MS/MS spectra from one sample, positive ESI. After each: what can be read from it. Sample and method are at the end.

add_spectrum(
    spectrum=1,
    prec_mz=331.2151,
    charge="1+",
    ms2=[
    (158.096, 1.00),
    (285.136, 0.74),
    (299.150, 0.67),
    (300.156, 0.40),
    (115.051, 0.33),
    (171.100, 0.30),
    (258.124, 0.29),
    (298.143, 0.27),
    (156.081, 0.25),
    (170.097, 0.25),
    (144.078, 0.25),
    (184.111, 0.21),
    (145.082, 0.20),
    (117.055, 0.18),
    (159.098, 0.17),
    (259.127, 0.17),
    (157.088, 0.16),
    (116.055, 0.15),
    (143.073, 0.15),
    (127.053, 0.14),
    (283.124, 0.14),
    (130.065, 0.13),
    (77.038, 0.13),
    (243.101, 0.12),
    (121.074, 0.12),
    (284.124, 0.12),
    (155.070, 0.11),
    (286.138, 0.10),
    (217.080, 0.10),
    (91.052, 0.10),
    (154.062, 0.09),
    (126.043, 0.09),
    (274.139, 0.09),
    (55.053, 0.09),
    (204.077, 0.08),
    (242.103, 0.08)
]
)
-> Ion formula probably C23H27N2+. This scan alone may not settle the call. Some main peaks are unassigned, so the spectrum may be mixed. Observed at 110 s.

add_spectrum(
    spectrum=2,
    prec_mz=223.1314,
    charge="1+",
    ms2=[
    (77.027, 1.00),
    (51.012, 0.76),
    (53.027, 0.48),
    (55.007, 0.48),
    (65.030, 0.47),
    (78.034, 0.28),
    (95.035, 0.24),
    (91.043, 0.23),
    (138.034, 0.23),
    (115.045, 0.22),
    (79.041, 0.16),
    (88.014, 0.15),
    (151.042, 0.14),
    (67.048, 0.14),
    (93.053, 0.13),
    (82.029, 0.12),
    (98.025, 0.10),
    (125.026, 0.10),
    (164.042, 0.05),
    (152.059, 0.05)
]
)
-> Fragments with one fitting formula: 93.053 C3H9O3+. Observed at 111 s.

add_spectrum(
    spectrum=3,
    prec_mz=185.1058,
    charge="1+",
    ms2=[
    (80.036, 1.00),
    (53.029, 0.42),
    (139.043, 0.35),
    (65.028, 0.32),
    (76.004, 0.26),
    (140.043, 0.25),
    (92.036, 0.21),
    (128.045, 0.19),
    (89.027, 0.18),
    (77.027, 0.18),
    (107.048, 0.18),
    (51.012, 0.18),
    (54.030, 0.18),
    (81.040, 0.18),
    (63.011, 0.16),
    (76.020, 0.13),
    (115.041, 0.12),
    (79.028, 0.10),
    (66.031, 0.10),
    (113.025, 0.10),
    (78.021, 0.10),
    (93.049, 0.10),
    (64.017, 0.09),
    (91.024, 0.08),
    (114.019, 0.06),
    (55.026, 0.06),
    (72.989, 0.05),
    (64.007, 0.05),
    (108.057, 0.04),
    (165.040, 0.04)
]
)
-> Likely formula C12H12N2 ([M+H]+, ion C12H13N2+). This scan alone may not settle the call. Observed at 111 s.
Ranked candidates for C12H12N2 [M+H]+: N-Phenyl-1,4-benzenediamine, Nc1ccc(Nc2ccccc2)cc1: 0.14; 2-N-phenylbenzene-1,2-diamine, Nc1ccccc1Nc1ccccc1: 0.05; other: 0.81
Peak formulas, by exact mass: 64.017 = C4H2N+ loss of C8H11N; 79.028 = C4H3N2+ loss of C8H10

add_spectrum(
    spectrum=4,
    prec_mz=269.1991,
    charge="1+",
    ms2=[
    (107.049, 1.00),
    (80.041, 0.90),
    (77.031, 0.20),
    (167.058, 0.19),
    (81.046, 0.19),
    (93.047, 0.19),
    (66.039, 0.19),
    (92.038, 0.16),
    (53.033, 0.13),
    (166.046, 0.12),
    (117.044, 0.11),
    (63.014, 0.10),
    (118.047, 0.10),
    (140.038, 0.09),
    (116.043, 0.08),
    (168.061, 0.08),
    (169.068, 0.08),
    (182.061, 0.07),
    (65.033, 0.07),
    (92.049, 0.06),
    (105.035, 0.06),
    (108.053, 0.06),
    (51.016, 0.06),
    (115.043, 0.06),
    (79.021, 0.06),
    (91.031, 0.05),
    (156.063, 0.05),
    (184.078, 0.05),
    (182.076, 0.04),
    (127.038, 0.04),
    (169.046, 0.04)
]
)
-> Ion formula C18H25N2+; adduct and structure open. This scan alone may not settle the call. Some main peaks are unassigned, so the spectrum may be mixed. Observed at 112 s.

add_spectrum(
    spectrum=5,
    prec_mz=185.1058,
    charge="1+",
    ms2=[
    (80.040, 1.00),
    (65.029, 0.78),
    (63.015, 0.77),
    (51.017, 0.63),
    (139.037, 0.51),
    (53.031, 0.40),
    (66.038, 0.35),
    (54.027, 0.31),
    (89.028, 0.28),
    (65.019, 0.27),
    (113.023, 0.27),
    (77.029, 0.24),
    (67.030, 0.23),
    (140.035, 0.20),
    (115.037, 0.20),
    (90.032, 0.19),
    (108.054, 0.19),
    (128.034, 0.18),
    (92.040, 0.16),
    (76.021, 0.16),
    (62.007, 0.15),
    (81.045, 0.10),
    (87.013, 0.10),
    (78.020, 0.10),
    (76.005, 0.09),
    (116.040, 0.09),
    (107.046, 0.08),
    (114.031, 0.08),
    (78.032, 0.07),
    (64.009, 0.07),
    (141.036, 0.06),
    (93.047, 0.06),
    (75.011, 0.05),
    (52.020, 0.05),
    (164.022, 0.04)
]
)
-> Ion formula C12H13N2+; adduct and structure open. This scan alone may not settle the call. Some main peaks are unassigned, so the spectrum may be mixed. Observed at 112 s.

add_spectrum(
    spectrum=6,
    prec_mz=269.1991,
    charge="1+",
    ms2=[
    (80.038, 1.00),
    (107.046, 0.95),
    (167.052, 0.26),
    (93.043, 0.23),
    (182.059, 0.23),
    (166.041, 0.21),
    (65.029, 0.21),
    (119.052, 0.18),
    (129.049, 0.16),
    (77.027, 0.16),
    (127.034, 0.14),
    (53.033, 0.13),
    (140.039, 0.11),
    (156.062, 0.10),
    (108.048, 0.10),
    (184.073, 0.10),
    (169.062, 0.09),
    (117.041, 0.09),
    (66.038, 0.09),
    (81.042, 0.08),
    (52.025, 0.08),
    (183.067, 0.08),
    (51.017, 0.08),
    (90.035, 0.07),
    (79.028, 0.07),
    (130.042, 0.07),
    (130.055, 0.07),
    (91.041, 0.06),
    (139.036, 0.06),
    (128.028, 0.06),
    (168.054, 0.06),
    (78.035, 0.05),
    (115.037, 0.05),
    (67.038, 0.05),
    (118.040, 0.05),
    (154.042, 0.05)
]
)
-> Ion formula C18H25N2+; adduct and structure open. This scan alone may not settle the call. Some main peaks are unassigned, so the spectrum may be mixed. Observed at 113 s.

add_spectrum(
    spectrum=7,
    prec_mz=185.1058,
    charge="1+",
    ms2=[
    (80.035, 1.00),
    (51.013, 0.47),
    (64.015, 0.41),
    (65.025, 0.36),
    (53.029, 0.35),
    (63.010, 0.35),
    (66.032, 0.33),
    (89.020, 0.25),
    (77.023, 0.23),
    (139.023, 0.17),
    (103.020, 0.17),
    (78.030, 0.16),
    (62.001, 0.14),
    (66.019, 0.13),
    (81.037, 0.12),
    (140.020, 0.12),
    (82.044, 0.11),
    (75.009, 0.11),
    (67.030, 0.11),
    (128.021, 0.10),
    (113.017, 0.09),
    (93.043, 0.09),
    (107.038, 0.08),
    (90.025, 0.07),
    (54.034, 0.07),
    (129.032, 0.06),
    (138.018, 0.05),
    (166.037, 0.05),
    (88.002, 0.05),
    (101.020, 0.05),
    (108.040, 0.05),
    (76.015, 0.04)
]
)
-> Ion formula probably C12H13N2+. This scan alone may not settle the call. Some main peaks are unassigned, so the spectrum may be mixed. Observed at 113 s.

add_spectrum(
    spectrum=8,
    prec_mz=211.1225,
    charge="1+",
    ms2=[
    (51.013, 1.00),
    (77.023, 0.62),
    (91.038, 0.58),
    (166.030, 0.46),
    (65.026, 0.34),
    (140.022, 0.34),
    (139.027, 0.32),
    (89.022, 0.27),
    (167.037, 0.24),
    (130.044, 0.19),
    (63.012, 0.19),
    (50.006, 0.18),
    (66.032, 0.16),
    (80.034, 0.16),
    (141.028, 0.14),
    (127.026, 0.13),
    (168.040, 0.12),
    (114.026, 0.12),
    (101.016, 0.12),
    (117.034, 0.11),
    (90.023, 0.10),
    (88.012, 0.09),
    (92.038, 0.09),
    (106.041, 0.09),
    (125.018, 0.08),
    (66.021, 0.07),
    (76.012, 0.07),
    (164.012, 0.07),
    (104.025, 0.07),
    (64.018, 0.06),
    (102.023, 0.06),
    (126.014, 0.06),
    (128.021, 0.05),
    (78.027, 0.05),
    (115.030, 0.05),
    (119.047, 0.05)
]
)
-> Ion formula probably C14H15N2+. This scan alone may not settle the call. Some main peaks are unassigned, so the spectrum may be mixed. Observed at 113 s.

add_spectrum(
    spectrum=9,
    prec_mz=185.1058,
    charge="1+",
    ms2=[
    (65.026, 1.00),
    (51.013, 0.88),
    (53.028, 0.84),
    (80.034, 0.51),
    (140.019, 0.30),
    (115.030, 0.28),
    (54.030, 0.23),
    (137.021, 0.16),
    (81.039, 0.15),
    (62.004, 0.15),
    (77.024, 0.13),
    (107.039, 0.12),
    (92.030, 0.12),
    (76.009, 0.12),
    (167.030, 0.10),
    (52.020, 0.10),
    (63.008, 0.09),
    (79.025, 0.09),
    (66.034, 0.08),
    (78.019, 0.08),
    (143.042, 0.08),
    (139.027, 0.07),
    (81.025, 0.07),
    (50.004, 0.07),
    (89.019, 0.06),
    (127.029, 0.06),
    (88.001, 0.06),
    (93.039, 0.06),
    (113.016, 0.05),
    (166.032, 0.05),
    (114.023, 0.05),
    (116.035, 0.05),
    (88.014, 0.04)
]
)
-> Ion formula C12H13N2+; adduct and structure open. This scan alone may not settle the call. Some main peaks are unassigned, so the spectrum may be mixed. Observed at 113 s.

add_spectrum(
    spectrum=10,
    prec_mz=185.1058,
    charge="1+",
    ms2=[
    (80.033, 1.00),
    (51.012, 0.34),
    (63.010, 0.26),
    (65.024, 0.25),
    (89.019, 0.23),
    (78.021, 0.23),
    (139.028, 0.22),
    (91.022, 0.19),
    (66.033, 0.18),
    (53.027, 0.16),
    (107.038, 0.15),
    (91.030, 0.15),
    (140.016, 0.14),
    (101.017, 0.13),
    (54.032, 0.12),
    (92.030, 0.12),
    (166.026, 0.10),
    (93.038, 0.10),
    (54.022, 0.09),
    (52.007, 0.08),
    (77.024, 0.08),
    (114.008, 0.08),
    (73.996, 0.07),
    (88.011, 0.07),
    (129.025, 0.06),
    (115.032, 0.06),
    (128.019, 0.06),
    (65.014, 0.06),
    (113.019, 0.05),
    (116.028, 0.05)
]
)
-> Ion formula C12H13N2+; adduct and structure open. This scan alone may not settle the call. Some main peaks are unassigned, so the spectrum may be mixed. Observed at 114 s.

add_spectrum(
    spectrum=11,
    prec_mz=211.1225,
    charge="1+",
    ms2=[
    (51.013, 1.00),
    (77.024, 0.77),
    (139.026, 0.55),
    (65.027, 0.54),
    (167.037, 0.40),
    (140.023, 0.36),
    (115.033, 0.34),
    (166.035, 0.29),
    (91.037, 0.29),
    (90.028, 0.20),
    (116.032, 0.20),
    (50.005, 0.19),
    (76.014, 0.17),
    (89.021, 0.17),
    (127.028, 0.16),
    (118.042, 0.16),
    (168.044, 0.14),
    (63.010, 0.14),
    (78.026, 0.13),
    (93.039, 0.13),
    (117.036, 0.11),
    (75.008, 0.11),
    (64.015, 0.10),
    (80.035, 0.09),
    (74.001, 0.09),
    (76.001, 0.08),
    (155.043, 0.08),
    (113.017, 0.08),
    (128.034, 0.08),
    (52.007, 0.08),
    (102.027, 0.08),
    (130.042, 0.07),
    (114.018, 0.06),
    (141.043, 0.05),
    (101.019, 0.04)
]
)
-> Ion formula C14H15N2+; adduct and structure open. This scan alone may not settle the call. Some main peaks are unassigned, so the spectrum may be mixed. Observed at 114 s.

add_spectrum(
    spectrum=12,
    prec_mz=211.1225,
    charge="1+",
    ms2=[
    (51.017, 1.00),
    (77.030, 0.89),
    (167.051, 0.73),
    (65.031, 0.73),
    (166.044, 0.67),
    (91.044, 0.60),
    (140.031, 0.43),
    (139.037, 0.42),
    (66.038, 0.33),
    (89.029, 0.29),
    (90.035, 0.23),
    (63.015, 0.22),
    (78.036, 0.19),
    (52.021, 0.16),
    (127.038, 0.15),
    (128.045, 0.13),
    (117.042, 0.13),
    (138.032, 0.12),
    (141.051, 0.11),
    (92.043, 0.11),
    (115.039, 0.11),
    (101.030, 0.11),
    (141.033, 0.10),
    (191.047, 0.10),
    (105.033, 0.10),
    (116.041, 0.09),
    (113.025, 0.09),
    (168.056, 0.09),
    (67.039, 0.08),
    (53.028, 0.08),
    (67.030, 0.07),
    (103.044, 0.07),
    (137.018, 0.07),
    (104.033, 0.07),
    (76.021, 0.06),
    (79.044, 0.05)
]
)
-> Ion formula probably C14H15N2+. This scan alone may not settle the call. Some main peaks are unassigned, so the spectrum may be mixed. Observed at 115 s.

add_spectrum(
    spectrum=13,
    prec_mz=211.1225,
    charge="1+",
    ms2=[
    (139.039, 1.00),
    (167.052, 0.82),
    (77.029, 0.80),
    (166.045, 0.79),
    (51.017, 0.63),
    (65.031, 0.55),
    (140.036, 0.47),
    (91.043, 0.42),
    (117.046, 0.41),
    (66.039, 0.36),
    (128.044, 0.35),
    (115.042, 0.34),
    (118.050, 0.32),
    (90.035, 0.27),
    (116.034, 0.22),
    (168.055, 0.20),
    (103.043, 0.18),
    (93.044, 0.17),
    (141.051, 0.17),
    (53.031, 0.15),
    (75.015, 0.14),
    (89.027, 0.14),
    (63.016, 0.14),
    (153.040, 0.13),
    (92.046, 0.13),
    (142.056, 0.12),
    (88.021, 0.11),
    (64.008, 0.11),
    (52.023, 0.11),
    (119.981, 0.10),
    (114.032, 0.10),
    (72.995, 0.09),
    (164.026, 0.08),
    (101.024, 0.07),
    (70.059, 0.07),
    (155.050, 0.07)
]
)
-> Ion formula probably C14H15N2+. This scan alone may not settle the call. Some main peaks are unassigned, so the spectrum may be mixed. Observed at 116 s.

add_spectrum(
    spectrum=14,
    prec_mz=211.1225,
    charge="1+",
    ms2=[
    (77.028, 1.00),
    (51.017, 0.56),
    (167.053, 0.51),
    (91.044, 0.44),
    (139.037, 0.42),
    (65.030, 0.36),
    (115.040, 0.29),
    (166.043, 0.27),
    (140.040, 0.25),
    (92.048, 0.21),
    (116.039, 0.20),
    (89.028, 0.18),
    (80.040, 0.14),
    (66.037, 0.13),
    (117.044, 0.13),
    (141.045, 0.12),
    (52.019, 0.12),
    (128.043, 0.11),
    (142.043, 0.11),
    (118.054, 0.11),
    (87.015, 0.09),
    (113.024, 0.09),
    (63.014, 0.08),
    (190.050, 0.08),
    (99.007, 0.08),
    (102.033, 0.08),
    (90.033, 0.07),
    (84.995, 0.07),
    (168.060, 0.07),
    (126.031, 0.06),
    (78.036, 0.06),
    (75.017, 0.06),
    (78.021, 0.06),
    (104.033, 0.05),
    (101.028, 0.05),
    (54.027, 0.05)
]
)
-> Ion formula probably C14H15N2+. This scan alone may not settle the call. Some main peaks are unassigned, so the spectrum may be mixed. Observed at 116 s.

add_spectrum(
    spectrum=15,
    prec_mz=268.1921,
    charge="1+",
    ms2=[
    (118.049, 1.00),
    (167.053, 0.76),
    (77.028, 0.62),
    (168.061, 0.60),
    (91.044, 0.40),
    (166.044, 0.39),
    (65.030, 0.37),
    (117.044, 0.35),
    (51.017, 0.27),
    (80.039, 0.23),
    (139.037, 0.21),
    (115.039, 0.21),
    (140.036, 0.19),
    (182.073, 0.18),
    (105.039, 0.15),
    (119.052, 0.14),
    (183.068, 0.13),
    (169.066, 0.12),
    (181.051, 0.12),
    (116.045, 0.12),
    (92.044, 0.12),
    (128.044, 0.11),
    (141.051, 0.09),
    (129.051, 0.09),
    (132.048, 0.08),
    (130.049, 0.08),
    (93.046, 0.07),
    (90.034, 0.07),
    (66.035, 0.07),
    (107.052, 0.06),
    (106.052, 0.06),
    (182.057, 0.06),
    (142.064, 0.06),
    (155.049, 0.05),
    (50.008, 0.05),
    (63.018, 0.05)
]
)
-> Fragments with one fitting formula: 118.049 C4H8NO3+. Observed at 116 s.

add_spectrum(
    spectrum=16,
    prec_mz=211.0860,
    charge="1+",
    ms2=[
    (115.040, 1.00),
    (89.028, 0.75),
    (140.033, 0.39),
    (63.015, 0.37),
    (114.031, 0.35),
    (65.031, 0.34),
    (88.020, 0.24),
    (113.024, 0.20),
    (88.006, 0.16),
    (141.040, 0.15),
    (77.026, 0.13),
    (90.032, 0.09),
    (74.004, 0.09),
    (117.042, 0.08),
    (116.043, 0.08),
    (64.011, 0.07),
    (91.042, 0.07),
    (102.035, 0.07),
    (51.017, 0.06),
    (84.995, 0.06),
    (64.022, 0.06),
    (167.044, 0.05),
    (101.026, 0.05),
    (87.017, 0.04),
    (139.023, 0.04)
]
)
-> Ion formula probably C13H11N2O+. This scan alone may not settle the call. Some main peaks are unassigned, so the spectrum may be mixed. Observed at 119 s.

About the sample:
Sample origin: Antarctic bacteria
Instrument: Agilent QTOF
Sample metadata: treatment: sodium nitroprusside (SNP); medium: YES
Title: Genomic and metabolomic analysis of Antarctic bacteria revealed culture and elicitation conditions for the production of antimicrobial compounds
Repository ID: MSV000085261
